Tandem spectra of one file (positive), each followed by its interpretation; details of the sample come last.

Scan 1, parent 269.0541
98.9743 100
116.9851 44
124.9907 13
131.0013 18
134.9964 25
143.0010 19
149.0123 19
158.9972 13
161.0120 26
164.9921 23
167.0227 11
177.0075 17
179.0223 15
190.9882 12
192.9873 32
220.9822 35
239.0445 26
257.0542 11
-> Reads as calcium adduct ion (CaC6H14N4O4Na+). Retention time: 0.2 min.

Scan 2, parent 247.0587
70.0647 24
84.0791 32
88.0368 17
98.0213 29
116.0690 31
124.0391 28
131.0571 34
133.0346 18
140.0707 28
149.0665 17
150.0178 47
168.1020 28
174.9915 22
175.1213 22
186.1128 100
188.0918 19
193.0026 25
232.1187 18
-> By mass alone: 168.1020 C9H14NO2+, 140.0707 C7H10NO2+, 124.0391 C6H6NO2+, 70.0647 C4H8N+. Commonly read as 70.0647 (proline immonium), though other structures fit. Retention time: 0.3 min.

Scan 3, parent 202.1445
70.0640 10 C4H8N+
85.0863 4
86.0947 4
96.0799 5 C6H10N+
98.9734 8
100.0753 14 C5H10NO+
111.0211 4
114.0899 7
116.9838 5
120.0243 4
128.1436 5 C8H18N+ loss of C2H2O3
136.1131 4
138.1270 17 C9H16N+ loss of CH2O2 + H2O
146.9924 4
149.0141 5
154.0489 5
156.1386 100 C9H18NO+ loss of CH2O2
157.1421 15
-> Ion C10H20NO3+, likely [M+H]+ of C10H19NO3; structure open. Likely class: Carboxylic acids and derivatives. This scan alone may not settle the call. Retention time: 0.5 min.
Chance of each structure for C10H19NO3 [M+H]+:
CC(=O)C(C)NC(CC(C)C)C(=O)O (in silico) (0.07)
CCC(C)C(NC(C)C(C)=O)C(=O)O (in silico) (0.06)
something else (0.87)

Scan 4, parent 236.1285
91.0504 8
98.9737 4
103.0533 15 C8H7+
107.0463 4
116.9624 6
118.0634 16
119.0719 100 C8H9N+•
120.0795 17 C8H10N+
131.0859 5 C10H11+
134.9747 12
144.0779 4
149.0093 6
157.0903 5
162.9893 5
164.9846 22
172.1115 13 C12H14N+ loss of CH2O2 + H2O
190.1230 72 C12H16NO+ loss of CH2O2
191.1251 10
-> Ion C13H18NO3+, likely [M+H]+ of C13H17NO3; structure open. Likely class: Carboxylic acids and derivatives. This scan alone may not settle the call. Retention time: 1.0 min.
Chance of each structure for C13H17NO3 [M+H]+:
CC(=O)C(C)NC(Cc1ccccc1)C(=O)O (in silico) (0.17)
something else (0.83)

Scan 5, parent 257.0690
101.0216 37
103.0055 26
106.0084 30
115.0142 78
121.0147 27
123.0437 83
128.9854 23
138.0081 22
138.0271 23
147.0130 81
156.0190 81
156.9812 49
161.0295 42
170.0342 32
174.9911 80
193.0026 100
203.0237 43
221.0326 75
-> By mass alone: 123.0437 C7H7O2+. Retention time: 1.6 min.

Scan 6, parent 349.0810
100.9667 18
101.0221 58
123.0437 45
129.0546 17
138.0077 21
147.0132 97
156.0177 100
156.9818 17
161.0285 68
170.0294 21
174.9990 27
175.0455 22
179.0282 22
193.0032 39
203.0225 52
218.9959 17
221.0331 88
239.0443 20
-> Losses from the precursor: C6H10O4 to 203.0225. By mass alone: 129.0546 C6H9O3+, 123.0437 C7H7O2+. Retention time: 1.6 min.

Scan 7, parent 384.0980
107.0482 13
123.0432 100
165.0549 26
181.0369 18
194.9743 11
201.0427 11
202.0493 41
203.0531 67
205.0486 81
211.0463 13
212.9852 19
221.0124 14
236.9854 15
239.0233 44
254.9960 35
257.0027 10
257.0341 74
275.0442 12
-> No annotation. Retention time: 1.6 min.

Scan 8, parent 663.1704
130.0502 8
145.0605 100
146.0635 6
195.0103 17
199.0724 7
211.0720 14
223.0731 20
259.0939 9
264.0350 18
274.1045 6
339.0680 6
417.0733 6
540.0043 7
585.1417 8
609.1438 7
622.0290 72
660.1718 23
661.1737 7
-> By mass alone: 145.0605 C5H9N2O3+, 130.0502 C5H8NO3+. Retention time: 1.8 min.

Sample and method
Sample origin: Malus domestica
Instrument: maXis
Sample: material: apple cider; extract: ethanol-water (9:1); method: maXis Impact HD, C18, positive; strain: Newtown Pippin
